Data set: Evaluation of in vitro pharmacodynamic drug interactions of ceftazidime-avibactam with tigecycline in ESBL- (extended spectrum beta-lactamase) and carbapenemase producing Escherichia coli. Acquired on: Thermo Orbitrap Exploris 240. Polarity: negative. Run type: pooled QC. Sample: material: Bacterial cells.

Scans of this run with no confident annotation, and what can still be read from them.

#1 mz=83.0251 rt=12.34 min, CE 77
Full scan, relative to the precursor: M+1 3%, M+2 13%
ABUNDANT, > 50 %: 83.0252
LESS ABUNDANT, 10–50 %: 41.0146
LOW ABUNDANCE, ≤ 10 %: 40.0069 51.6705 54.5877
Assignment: C3H3N2O-; most likely C3H4N2O as [M-H]-. No structure assigned.
Structure candidates for C3H4N2O [M-H]-, most likely first: N-cyanoacetamide, CC(=O)NC#N 0.45; something else 0.55

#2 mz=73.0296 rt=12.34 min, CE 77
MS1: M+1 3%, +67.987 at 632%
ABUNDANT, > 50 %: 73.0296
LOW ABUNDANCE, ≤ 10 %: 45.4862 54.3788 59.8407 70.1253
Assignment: Tentative composition C3H5O2-. A better scan would help confirm this.

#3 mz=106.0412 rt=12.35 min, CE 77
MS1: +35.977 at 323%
ABUNDANT, > 50 %: 41.0146 106.0412 [C5H4N3- precursor]
LESS ABUNDANT, 10–50 %: 42.0469 65.0147 [C3HN2- (loss of C2H3N)]
Assignment: C5H4N3-; most likely C5H5N3 as [M-H]-. No structure assigned.

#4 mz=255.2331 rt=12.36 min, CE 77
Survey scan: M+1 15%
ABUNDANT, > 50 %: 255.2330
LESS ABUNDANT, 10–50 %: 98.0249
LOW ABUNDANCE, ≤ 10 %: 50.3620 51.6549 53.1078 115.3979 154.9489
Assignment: The ion is C16H31O2-. A better scan would help confirm this.

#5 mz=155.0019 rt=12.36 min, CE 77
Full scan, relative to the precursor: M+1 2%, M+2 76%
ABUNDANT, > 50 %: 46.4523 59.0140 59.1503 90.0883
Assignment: Tentative composition C3H7O5S-. A better scan would help confirm this.

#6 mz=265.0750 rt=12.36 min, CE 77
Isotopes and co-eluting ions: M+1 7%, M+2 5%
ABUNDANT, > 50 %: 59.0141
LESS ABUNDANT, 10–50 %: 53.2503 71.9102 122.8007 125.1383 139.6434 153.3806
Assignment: Tentative composition C10H17O6S-. A better scan would help confirm this. Some main peaks are unassigned, so the spectrum may be mixed.

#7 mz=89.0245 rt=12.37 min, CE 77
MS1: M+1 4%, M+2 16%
ABUNDANT, > 50 %: 89.0245 [C3H5O3- precursor]
LESS ABUNDANT, 10–50 %: 43.0190 [C2H3O- (loss of CH2O2)]
LOW ABUNDANCE, ≤ 10 %: 41.0034 [C2HO- (loss of CH4O2)] 74.4680
Assignment: The ion is C3H5O3-.

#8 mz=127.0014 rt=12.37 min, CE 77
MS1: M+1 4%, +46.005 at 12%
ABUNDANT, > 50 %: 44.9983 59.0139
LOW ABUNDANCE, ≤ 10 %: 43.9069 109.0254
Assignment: Probably not a sample metabolite as such: salt cluster ion, C3H4O4Na-. A better scan would help confirm this.

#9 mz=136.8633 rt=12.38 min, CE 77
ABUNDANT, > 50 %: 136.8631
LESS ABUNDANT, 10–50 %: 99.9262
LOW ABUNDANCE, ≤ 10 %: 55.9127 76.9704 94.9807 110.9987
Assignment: Likely inorganic or metal-containing ion. A better scan would help confirm this. The spectrum may be mixed.

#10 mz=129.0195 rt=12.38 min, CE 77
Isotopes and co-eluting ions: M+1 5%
ABUNDANT, > 50 %: 85.0296 [C4H5O2- (loss of CO2)]
LESS ABUNDANT, 10–50 %: 101.0248 [C4H5O3- (loss of CO)] 129.0193 [C5H5O4- precursor]
LOW ABUNDANCE, ≤ 10 %: 90.7894 101.3880
Assignment: C5H5O4-; most likely C5H6O4 as [M-H]-. No structure assigned.
Structure candidates for C5H6O4 [M-H]-, most likely first: 2,5-dioxopentanoic acid, O=CCCC(=O)C(=O)O 0.10; Acetylpyruvic acid, CC(=O)CC(=O)C(=O)O 0.04; something else 0.86

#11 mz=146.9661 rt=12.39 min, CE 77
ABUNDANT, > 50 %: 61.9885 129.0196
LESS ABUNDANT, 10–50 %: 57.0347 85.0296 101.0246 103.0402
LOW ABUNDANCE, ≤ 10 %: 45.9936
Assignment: Not annotated. The spectrum may be mixed.

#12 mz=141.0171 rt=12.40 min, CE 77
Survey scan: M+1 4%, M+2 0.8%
ABUNDANT, > 50 %: 59.0139 [C2H3O2- (loss of C2H3NaO2)]
Assignment: Tentative composition C4H6NaO4-. Another ion of the same compound would help confirm this.

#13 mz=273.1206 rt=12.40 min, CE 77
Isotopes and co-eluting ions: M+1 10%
ABUNDANT, > 50 %: 116.9286 131.0829 [C5H11N2O2-]
LESS ABUNDANT, 10–50 %: 98.0248 [C4H4NO2-] 99.9258 112.0882 [C5H10N3-] 169.0984 [C8H13N2O2-] 173.1046 [C6H13N4O2-]
LOW ABUNDANCE, ≤ 10 %: 58.9633 59.9876 156.0794 187.9267 200.0856 255.1101 [C10H15N4O4- (loss of H2O)]
Assignment: C10H17N4O5-; most likely C10H18N4O5 as [M-H]-. No structure assigned.
Structure candidates for C10H18N4O5 [M-H]-, most likely first: 5-carbamimidamido-2-(3-carboxypropanoylamino)pentanoic acid, NC(N)=NCCCC(NC(=O)CCC(=O)O)C(=O)O 0.37; something else 0.63

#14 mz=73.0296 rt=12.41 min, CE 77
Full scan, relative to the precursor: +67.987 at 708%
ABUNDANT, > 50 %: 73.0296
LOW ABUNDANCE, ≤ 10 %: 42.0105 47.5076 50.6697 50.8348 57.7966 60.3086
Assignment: The ion is C3H5O2-. A better scan would help confirm this.

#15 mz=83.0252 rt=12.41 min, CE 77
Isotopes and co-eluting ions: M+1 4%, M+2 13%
ABUNDANT, > 50 %: 83.0253 [C3H3N2O- precursor]
LESS ABUNDANT, 10–50 %: 41.0146
LOW ABUNDANCE, ≤ 10 %: 56.6218 68.0017 [C2N2O-•]
Assignment: C3H3N2O-; most likely C3H4N2O as [M-H]-. No structure assigned.
Structure candidates for C3H4N2O [M-H]-, most likely first: N-cyanoacetamide, CC(=O)NC#N 0.43; something else 0.57

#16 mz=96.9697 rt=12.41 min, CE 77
ABUNDANT, > 50 %: 78.9592 [CClO2- (loss of H2O)]
LESS ABUNDANT, 10–50 %: 96.9697 [CH2ClO3- precursor]
Assignment: Tentative composition CH2ClO3-. A better scan would help confirm this.
Structure candidates for CH3ClO3 [M-H]-, most likely first: chloromethanetriol, OC(O)(O)Cl 0.26; something else 0.74

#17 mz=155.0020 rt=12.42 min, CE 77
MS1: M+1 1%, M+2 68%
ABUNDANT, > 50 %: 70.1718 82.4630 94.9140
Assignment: Tentative composition C3H7O5S-. A better scan would help confirm this. Some main peaks are unassigned, so the spectrum may be mixed.

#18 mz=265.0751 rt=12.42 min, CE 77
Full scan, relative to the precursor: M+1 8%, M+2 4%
ABUNDANT, > 50 %: 59.0140 [C2H3O2-]
LESS ABUNDANT, 10–50 %: 61.1543 161.4113
Assignment: Tentative composition C10H17O6S-. A better scan would help confirm this.

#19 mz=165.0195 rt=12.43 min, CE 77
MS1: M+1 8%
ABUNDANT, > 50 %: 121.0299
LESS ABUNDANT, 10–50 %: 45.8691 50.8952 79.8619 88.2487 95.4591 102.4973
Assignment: The ion is C8H5O4-. A better scan would help confirm this. Some main peaks are unassigned, so the spectrum may be mixed.
